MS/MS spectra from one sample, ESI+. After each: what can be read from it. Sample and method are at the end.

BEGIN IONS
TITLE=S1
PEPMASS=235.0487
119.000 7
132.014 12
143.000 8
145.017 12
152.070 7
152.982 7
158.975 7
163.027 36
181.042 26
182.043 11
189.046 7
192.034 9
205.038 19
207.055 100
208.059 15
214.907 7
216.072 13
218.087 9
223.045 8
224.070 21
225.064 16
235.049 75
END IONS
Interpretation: Reads as metal adduct ion. A better scan would help confirm this. Confidence 0.88. Retention 0.5 min.

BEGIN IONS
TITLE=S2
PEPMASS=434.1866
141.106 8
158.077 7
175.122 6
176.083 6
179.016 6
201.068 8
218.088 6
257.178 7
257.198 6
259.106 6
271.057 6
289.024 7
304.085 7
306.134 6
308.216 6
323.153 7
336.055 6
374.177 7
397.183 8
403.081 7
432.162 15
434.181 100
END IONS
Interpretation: No annotation. Retention 0.6 min.

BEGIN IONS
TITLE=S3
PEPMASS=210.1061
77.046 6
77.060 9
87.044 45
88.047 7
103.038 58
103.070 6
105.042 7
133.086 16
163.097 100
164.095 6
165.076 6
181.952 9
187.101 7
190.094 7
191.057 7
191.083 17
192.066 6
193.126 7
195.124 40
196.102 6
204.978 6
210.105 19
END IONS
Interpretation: Small ions: 103.038 C4H7O3+. Retention 0.8 min.

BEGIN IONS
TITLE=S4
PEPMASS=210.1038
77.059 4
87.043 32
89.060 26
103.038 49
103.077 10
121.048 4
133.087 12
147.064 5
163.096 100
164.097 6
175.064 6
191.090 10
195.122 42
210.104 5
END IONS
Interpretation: Not annotated. Retention 0.8 min.

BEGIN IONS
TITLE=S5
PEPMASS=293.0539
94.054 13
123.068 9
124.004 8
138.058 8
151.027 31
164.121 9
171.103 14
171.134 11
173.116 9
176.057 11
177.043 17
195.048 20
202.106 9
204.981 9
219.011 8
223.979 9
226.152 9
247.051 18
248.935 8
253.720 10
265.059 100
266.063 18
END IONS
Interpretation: Ion formula probably C16H9N2O4+. A better scan would help confirm this. Retention 0.8 min.

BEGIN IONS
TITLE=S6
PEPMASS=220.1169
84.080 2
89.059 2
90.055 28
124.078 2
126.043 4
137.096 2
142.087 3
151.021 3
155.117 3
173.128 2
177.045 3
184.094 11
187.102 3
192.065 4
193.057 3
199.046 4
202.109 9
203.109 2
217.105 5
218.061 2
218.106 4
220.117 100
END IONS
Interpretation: Ion C9H18NO5+, likely [M+H]+ of C9H17NO5; structure open. Retention 0.8 min.

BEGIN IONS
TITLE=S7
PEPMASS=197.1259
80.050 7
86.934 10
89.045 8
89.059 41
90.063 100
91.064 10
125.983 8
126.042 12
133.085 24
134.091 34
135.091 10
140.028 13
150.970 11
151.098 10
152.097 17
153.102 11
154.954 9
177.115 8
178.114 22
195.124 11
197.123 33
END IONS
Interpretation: Small ions: 89.059 C4H9O2+. Often a marker: 89.059 (polyethylene glycol unit); isomers are possible. Retention 0.9 min.

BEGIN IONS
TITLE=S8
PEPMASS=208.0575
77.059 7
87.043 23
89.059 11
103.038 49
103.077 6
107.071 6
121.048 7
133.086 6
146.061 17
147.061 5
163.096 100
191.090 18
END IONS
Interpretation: Small ions: 103.038 C4H7O3+, 89.059 C4H9O2+, 87.043 C4H7O2+, 77.059 C3H9O2+. Retention 0.9 min.

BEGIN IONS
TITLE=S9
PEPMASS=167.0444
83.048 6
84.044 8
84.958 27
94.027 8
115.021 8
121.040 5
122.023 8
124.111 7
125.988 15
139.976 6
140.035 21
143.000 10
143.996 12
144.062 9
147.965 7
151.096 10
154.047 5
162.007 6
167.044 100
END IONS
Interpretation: The ion is C7H7N2O3+. A better scan would help confirm this. Retention 1.0 min.

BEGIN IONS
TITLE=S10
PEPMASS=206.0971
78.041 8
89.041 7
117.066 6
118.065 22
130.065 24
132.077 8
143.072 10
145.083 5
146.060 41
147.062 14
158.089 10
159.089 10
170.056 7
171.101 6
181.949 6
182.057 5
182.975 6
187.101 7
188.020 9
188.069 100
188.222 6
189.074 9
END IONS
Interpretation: Small ions: 117.066 C4H9N2O2+. Retention 1.5 min.

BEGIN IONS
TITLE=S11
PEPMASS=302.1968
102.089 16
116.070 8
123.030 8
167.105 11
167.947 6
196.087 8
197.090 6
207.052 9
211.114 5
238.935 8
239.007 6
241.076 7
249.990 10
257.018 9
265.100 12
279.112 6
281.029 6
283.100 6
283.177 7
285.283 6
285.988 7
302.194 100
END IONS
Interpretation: Ion formula probably C15H28NO5+. A better scan would help confirm this. Retention 1.5 min.

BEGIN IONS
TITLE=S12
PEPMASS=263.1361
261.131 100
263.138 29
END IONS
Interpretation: Ion formula probably C12H20N2NaO3+. This ion alone may not settle the call. Retention 1.8 min.

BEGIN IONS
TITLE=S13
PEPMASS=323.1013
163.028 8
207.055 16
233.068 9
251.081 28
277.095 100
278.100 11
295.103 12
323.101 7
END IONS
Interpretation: Ion C18H15N2O4+, likely [M+H]+ of C18H14N2O4; structure open. A better scan would help confirm this. Confidence 0.74. Retention 1.8 min.
Peaks: 323.101 C18H15N2O4+ precursor; 277.095 C17H13N2O2+ loss of CH2O2; 251.081 C15H11N2O2+ loss of C3H4O2; 207.055 C13H7N2O+ loss of C5H8O3

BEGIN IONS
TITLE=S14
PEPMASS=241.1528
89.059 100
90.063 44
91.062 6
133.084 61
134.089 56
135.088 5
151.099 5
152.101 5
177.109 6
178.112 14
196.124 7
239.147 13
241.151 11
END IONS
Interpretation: Ion formula probably C12H21N2O3+. A better scan would help confirm this. Retention 1.8 min.

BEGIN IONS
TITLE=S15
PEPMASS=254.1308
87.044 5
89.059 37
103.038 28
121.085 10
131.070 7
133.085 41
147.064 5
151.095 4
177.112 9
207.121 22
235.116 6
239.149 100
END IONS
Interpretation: Unknown. Retention 1.8 min.

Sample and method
Source: Homo sapiens
Acquired on: maXis
Study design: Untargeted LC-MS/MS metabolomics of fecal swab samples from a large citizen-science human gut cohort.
Material: feces
Extract: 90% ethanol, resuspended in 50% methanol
Clinical group: unhealthy (not otherwise specified)
Project: AmericanGut3K dataset
MassIVE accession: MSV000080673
